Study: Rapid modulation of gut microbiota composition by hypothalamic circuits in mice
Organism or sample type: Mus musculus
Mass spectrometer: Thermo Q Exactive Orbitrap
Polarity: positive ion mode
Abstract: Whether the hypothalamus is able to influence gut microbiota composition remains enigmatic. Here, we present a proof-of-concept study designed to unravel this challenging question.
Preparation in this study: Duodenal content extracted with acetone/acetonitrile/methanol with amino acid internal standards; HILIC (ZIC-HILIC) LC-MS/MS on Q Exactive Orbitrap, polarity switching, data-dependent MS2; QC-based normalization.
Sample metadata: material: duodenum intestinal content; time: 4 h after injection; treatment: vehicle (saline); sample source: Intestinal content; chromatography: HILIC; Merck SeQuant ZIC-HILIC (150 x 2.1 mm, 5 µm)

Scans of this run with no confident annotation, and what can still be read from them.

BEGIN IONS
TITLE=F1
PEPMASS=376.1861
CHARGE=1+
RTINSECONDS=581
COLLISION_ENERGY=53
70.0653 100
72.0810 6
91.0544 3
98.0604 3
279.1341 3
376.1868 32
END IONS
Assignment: [M+H]+ of C19H25N3O5; probably Pro-Pro-Tyr, O=C(O)C(Cc1ccc(O)cc1)NC(=O)C1CCCN1C(=O)C1CCCN1 or a near isomer. Class: Polypeptides.
Ranked candidates for C19H25N3O5 [M+H]+: Pro-Pro-Tyr, O=C(O)C(Cc1ccc(O)cc1)NC(=O)C1CCCN1C(=O)C1CCCN1 71%; none of these 29%
Fragment ions: 376.1868 C19H26N3O5+ precursor; 72.0810 C4H10N+; 70.0653 C4H8N+

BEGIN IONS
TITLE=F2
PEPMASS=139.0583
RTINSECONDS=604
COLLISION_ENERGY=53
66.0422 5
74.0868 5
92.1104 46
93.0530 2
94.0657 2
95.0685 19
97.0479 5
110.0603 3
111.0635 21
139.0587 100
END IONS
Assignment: Ion formula C7H8NO2+; adduct and structure open. The selected precursor is its M+1 isotope peak. The spectrum may be mixed.

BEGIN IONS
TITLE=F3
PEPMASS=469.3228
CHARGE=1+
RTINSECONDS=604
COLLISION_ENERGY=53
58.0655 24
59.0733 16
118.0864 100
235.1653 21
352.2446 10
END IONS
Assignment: Best ion formula, uncertain: C20H45N4O8+.
Ranked candidates for C20H44N4O8 [M+H]+: OCC(O)CN1CCN(CC(O)CO)CCN(CC(O)CO)CCN(CC(O)CO)CC1 24%; none of these 76%
Fragment ions: 352.2446 C15H34N3O6+; 235.1653 C10H23N2O4+; 118.0864 C5H12NO2+; 58.0655 C3H8N+
